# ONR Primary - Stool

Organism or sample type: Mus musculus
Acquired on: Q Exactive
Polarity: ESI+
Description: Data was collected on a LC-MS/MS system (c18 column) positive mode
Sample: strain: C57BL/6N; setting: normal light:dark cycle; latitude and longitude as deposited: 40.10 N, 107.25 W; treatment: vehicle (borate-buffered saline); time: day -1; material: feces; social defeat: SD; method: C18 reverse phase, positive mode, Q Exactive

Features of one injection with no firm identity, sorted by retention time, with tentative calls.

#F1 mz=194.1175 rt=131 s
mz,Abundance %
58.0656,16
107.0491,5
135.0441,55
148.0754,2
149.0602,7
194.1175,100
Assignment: Tentatively (4-carboxyphenyl)methyl-trimethylazanium, C[N+](C)(C)Cc1ccc(C(=O)O)cc1 (C11H16NO2, [M]+).
Ranked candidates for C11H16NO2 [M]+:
- (4-carboxyphenyl)methyl-trimethylazanium, C[N+](C)(C)Cc1ccc(C(=O)O)cc1 0.56
- (3-carboxyphenyl)methyl-trimethylazanium, C[N+](C)(C)Cc1cccc(C(=O)O)c1 0.06
- other 0.38
Peak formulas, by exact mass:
- 194.1175: precursor
- 149.0602: C9H9O2+ loss of C2H7N
- 135.0441: C8H7O2+ loss of C3H9N
- 107.0491: C7H7O+ loss of C4H9NO
- 58.0656: C3H8N+ loss of C8H8O2

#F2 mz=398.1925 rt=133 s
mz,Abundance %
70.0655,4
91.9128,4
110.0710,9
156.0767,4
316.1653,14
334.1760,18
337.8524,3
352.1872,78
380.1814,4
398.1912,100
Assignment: Ion formula probably C18H28N3O7+.
Peak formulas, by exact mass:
- 398.1912: precursor
- 380.1814: C18H26N3O6+ loss of H2O
- 352.1872: C17H26N3O5+ loss of CH2O2
- 334.1760: C17H24N3O4+ loss of CH2O2 + H2O
- 316.1653: C17H22N3O3+ loss of CH6O4
- 156.0767: C6H10N3O2+
- 110.0710: C5H8N3+
- 70.0655: C4H8N+

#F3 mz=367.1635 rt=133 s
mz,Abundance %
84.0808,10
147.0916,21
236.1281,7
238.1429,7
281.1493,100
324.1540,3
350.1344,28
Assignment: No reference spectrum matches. Ranked ion formulas (unconfirmed): C21H23N2O4+ (65% of fragment height). By mass alone: 147.0916 C9H11N2+, 84.0808 C5H10N+.

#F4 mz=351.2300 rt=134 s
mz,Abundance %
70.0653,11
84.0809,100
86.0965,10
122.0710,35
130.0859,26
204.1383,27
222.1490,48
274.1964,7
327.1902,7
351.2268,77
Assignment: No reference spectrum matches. Formula: undetermined. By mass alone: 122.0710 C6H8N3+, 86.0965 C5H12N+, 84.0809 C5H10N+, 70.0653 C4H8N+.

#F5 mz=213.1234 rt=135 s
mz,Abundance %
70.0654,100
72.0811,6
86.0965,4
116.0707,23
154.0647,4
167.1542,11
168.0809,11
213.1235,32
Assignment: Tentatively Pro-Pro, O=C(O)C1CCCN1C(=O)C1CCCN1 or a related isomer (C10H16N2O3, [M+H]+). Class: Carboxylic acids and derivatives.
Ranked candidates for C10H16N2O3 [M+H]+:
- Pro-Pro, O=C(O)C1CCCN1C(=O)C1CCCN1 0.59
- other 0.41
Peak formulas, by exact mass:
- 213.1235: precursor
- 116.0707: C5H10NO2+ loss of C5H7NO
- 72.0811: C4H10N+ loss of C6H7NO3
- 70.0654: C4H8N+ loss of C6H9NO3

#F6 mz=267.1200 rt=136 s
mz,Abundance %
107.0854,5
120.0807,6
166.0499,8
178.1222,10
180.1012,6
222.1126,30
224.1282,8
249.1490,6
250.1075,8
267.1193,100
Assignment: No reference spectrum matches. Formula: undetermined. By mass alone: 120.0807 C8H10N+, 107.0854 C8H11+.

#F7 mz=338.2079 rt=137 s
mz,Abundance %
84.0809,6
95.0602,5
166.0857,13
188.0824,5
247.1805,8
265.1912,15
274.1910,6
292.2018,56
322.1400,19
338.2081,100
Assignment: Ion formula probably C17H28N3O4+. This scan alone may not settle the call.
Peak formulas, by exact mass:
- 338.2081: precursor
- 292.2018: C16H26N3O2+ loss of CH2O2
- 274.1910: C16H24N3O+ loss of CH2O2 + H2O
- 265.1912: C15H25N2O2+ loss of C2H3NO2
- 247.1805: C15H23N2O+ loss of C2H5NO3
- 166.0857: C9H12NO2+ loss of C8H16N2O2
- 95.0602: C5H7N2+
- 84.0809: C5H10N+

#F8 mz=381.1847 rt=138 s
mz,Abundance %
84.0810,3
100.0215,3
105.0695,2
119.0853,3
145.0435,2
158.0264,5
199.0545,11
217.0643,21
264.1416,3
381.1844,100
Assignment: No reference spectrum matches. Ranked ion formulas (unconfirmed): C19H29N2O4S+ (81% of fragment height). By mass alone: 119.0853 C9H11+, 105.0695 C8H9+, 84.0810 C5H10N+.

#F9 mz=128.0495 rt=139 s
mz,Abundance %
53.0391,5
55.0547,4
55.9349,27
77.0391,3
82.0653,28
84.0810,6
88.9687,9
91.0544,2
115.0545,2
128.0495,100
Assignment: The ion is C9H6N+. This ion alone may not settle the call.

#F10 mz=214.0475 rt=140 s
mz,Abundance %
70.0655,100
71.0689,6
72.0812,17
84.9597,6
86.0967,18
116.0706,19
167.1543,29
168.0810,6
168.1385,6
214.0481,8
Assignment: Ion formula probably C10H9NNaO3+. This ion alone may not settle the call.

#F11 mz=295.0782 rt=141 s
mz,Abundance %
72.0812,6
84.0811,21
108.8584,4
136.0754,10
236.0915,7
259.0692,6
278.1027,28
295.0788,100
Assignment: Ion formula probably C10H19N2O4S2+. This scan alone may not settle the call.

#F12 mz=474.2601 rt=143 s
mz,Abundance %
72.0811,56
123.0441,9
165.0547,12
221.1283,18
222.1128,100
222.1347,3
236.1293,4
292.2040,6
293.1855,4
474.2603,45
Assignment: Likely Di-dihydrocaffeoyl spermidine, O=C(CCc1ccc(O)c(O)c1)NCCCCNCCCNC(=O)CCc1ccc(O)c(O)c1 (C25H35N3O6, [M+H]+).
Ranked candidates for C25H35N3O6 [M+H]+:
- Di-dihydrocaffeoyl spermidine, O=C(CCc1ccc(O)c(O)c1)NCCCCNCCCNC(=O)CCc1ccc(O)c(O)c1 0.79
- NCCCCN(CCCNC(=O)CCc1ccc(O)c(O)c1)C(=O)CCc1ccc(O)c(O)c1 0.06
- NCCCNCCCCN(C(=O)CCc1ccc(O)c(O)c1)C(=O)CCc1ccc(O)c(O)c1 0.03
- NCCCN(CCCCNC(=O)CCc1ccc(O)c(O)c1)C(=O)CCc1ccc(O)c(O)c1 0.03
- other 0.09
Peak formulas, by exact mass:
- 474.2603: precursor
- 222.1128: C12H16NO3+ (*CCCNC(=O)CCc1ccc(O)c(O)c1)
- 221.1283: C12H17N2O2+
- 165.0547: C9H9O3+ (*C(=O)CCc1ccc(O)c(O)c1)
- 123.0441: C7H7O2+ (*Cc1ccc(O)c(O)c1)
- 72.0811: C4H10N+

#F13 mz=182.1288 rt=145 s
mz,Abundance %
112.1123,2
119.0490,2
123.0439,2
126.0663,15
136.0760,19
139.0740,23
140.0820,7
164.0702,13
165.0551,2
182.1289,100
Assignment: Likely formula C9H15N3O ([M+H]+, ion C9H16N3O+).
Peak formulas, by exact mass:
- 182.1289: precursor
- 140.0820: C6H10N3O+ loss of C3H6
- 139.0740: C6H9N3O+•
- 136.0760: C8H10NO+ loss of CH6N2
- 126.0663: C5H8N3O+ loss of C4H8
- 112.1123: C7H14N+ loss of C2H2N2O

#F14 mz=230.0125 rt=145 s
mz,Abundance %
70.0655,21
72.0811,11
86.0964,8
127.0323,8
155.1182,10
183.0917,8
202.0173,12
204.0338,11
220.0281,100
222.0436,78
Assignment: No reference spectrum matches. Formula: undetermined. Losses from the precursor: CO to 202.0173.

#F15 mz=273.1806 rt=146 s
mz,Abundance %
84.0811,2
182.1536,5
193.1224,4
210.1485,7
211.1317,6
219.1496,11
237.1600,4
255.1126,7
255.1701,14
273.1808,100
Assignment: Likely formula C13H24N2O4 ([M+H]+, ion C13H25N2O4+).
Peak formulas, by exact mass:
- 273.1808: precursor
- 255.1701: C13H23N2O3+ loss of H2O
- 237.1600: C13H21N2O2+ loss of 2 H2O
- 219.1496: C13H19N2O+ loss of 3 H2O
- 210.1485: C12H20NO2+ loss of CH5NO2
- 193.1224: C12H17O2+ loss of CH8N2O2
- 182.1536: C11H20NO+ loss of C2H5NO3
- 84.0811: C5H10N+ loss of C8H15NO4

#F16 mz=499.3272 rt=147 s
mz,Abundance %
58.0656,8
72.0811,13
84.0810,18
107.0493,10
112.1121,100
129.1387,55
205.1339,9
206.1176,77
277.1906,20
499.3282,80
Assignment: Tentatively O=C(CCc1ccccc1O)NCCCNCCCCNCCCNC(=O)CCc1ccccc1O or a related isomer (C28H42N4O4, [M+H]+). Class: Phenols.
Ranked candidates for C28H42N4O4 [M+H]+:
- O=C(CCc1ccccc1O)NCCCNCCCCNCCCNC(=O)CCc1ccccc1O 0.17
- NCCCNCCCCN(CCCNC(=O)CCc1ccc(O)cc1)C(=O)CCc1ccc(O)cc1 (in silico) 0.07
- O=C(CCc1ccc(O)cc1)NCCCNCCCCNCCCNC(=O)CCc1ccc(O)cc1 0.04
- other 0.72
Peak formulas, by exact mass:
- 499.3282: precursor
- 277.1906: C16H25N2O2+
- 206.1176: C12H16NO2+
- 205.1339: C12H17N2O+
- 129.1387: C7H17N2+
- 112.1121: C7H14N+
- 107.0493: C7H7O+
- 84.0810: C5H10N+
- 72.0811: C4H10N+
- 58.0656: C3H8N+

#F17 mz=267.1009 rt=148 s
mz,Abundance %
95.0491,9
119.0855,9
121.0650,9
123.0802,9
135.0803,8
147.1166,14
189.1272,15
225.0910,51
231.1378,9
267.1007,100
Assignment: Ion formula probably C17H15O3+. This scan alone may not settle the call.
Peak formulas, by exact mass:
- 267.1007: precursor
- 225.0910: C15H13O2+ loss of C2H2O
- 135.0803: C9H11O+ loss of C8H4O2
- 121.0650: C8H9O+ loss of C9H6O2
- 119.0855: C9H11+ loss of C8H4O3
- 95.0491: C6H7O+ loss of C11H8O2

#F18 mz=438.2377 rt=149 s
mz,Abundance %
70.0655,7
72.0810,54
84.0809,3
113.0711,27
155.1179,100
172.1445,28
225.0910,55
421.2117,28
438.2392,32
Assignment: Likely Lunarine, O=C1CCC23C=CC(=O)NCCCCNCCCNC(=O)C=Cc4ccc(c2c4)OC3C1 (C25H31N3O4, [M+H]+).
Ranked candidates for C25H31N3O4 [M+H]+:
- Lunarine, O=C1CCC23C=CC(=O)NCCCCNCCCNC(=O)C=Cc4ccc(c2c4)OC3C1 0.72
- O=C1CCC23C=CC(=O)NCCCNCCCCNC(=O)C=Cc4ccc(c2c4)OC3C1 0.04
- other 0.24
Peak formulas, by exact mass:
- 438.2392: precursor
- 421.2117: C25H29N2O4+ loss of NH3
- 225.0910: C15H13O2+
- 172.1445: C8H18N3O+
- 155.1179: C8H15N2O+
- 113.0711: C5H9N2O+
- 72.0810: C4H10N+
- 70.0655: C4H8N+

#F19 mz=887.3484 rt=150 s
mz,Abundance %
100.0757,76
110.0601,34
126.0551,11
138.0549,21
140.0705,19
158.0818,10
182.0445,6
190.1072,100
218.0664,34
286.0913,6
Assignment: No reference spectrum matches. Formula: undetermined. By mass alone: 158.0818 C7H12NO3+, 140.0705 C7H10NO2+, 138.0549 C7H8NO2+, 126.0551 C6H8NO2+, 110.0601 C6H8NO+, 100.0757 C5H10NO+.

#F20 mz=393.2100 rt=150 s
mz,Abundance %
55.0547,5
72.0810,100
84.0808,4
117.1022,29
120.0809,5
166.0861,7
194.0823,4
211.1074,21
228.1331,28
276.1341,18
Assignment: Ion formula probably C16H34NaO9+. This ion alone may not settle the call. Some main peaks are unassigned, so the spectrum may be mixed.

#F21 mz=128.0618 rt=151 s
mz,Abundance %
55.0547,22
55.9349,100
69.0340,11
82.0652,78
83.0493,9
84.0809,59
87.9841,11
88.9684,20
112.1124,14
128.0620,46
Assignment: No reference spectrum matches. Formula: undetermined.

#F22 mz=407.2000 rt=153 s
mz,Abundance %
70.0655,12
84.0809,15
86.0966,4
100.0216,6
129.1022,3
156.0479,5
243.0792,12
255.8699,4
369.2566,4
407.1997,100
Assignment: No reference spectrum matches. Ranked ion formulas (unconfirmed): C21H31N2O4S+ (67% of fragment height). If right, neutral C21H30N2O4S, [M+H]+. If C21H31N2O4S+: assigned ions: 243.0792 C10H15N2O3S+, 156.0479 C7H10NOS+, 129.1022 C6H13N2O+, 100.0216 C4H6NS+, 86.0966 C5H12N+, 84.0809 C5H10N+, 70.0655 C4H8N+.

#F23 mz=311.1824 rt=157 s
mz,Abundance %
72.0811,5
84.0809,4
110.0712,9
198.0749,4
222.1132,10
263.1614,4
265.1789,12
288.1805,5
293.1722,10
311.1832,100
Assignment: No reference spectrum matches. Formula: undetermined. Losses from the precursor: H2O to 293.1722. By mass alone: 110.0712 C5H8N3+, 84.0809 C5H10N+, 72.0811 C4H10N+.

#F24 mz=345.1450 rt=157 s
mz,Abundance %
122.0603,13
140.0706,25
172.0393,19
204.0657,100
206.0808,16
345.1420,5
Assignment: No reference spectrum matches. Ranked ion formulas (unconfirmed): C18H21N2O5+ (72% of fragment height). By mass alone: 140.0706 C7H10NO2+, 122.0603 C7H8NO+.

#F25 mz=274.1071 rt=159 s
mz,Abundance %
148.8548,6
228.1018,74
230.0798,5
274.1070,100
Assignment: Likely formula C15H15NO4 ([M+H]+, ion C15H16NO4+).
Peak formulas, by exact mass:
- 274.1070: precursor
- 228.1018: C14H14NO2+ loss of CH2O2

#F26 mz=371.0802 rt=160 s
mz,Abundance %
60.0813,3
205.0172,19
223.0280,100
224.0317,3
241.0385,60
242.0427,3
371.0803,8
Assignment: Reads as metal adduct ion.

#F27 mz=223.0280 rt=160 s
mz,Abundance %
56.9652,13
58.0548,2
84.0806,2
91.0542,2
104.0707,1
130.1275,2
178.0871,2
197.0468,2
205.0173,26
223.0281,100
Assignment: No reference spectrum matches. Formula: undetermined. Losses from the precursor: H2O to 205.0173. By mass alone: 91.0542 C7H7+.

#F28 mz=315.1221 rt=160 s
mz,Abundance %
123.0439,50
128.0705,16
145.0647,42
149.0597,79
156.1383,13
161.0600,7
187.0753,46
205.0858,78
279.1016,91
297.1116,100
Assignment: Tentatively 5-Hydroxyenterolactone, O=C1OCC(Cc2cccc(O)c2)C1Cc1cc(O)cc(O)c1 or a related isomer (C18H18O5, [M+H]+).
Ranked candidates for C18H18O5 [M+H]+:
- 4-Hydroxyenterolactone, O=C1OCC(Cc2cccc(O)c2)C1Cc1ccc(O)c(O)c1 0.14
- 4'-Hydroxyenterolactone, O=C1OCC(Cc2ccc(O)c(O)c2)C1Cc1cccc(O)c1 0.11
- 5-Hydroxyenterolactone, O=C1OCC(Cc2cccc(O)c2)C1Cc1cc(O)cc(O)c1 0.05
- 2'-Hydroxyenterolactone, O=C1OCC(Cc2cccc(O)c2O)C1Cc1cccc(O)c1 0.05
- 2-Hydroxyenterolactone, O=C1OCC(Cc2cccc(O)c2)C1Cc1cccc(O)c1O 0.04
- other 0.61
Peak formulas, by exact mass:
- 297.1116: C18H17O4+ loss of H2O
- 279.1016: C18H15O3+ loss of 2 H2O
- 205.0858: C12H13O3+ loss of C6H6O2
- 187.0753: C12H11O2+ loss of C6H8O3
- 161.0600: C10H9O2+ loss of C8H10O3
- 149.0597: C9H9O2+ loss of C9H10O3
- 145.0647: C10H9O+ loss of C8H10O4
- 123.0439: C7H7O2+ loss of C11H12O3

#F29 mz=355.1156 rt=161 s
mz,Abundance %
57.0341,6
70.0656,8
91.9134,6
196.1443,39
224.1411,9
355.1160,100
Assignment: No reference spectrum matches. Formula: undetermined. By mass alone: 70.0656 C4H8N+, 57.0341 C3H5O+.

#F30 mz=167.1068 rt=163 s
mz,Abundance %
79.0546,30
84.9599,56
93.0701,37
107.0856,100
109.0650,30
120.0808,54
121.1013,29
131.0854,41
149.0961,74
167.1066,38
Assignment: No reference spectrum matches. Formula: undetermined. Losses from the precursor: H2O to 149.0961, 2 H2O to 131.0854, CH2O2 to 121.1013, C2H4O2 to 107.0856. By mass alone: 149.0961 C10H13O+, 121.1013 C9H13+, 120.0808 C8H10N+, 109.0650 C7H9O+, 107.0856 C8H11+, 93.0701 C7H9+, 79.0546 C6H7+.

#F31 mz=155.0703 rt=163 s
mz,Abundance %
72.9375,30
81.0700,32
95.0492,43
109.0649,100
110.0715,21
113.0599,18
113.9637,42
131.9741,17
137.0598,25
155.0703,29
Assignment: Likely formula C8H10O3 ([M+H]+, ion C8H11O3+).
Peak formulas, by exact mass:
- 155.0703: precursor
- 137.0598: C8H9O2+ loss of H2O
- 113.0599: C6H9O2+ loss of C2H2O
- 109.0649: C7H9O+ loss of CH2O2
- 95.0492: C6H7O+ loss of C2H4O2
- 81.0700: C6H9+ loss of C2H2O3

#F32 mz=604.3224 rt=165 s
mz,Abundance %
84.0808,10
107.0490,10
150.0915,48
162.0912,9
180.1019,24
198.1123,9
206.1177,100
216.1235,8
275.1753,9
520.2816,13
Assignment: Ion formula probably C31H46N3O9+.
Ranked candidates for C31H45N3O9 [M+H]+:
- O=C(CCc1ccc(O)cc1)NCCCN(CCCCNCC(=O)C(O)C(O)C(O)CO)C(=O)CCc1ccc(O)cc1 (in silico) 0.14
- other 0.86
Peak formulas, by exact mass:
- 520.2816: C30H38N3O5+ loss of CH8O4
- 275.1753: C16H23N2O2+
- 216.1235: C10H18NO4+
- 206.1177: C12H16NO2+
- 198.1123: C10H16NO3+
- 180.1019: C10H14NO2+
- 162.0912: C10H12NO+
- 150.0915: C9H12NO+
- 107.0490: C7H7O+
- 84.0808: C5H10N+

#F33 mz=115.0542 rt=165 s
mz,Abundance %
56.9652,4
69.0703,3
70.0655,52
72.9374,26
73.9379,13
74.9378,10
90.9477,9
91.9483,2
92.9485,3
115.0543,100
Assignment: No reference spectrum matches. Formula: undetermined.

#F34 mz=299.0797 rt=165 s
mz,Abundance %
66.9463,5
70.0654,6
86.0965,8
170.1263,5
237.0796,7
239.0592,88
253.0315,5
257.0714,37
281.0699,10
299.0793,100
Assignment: Reads as metal adduct ion.
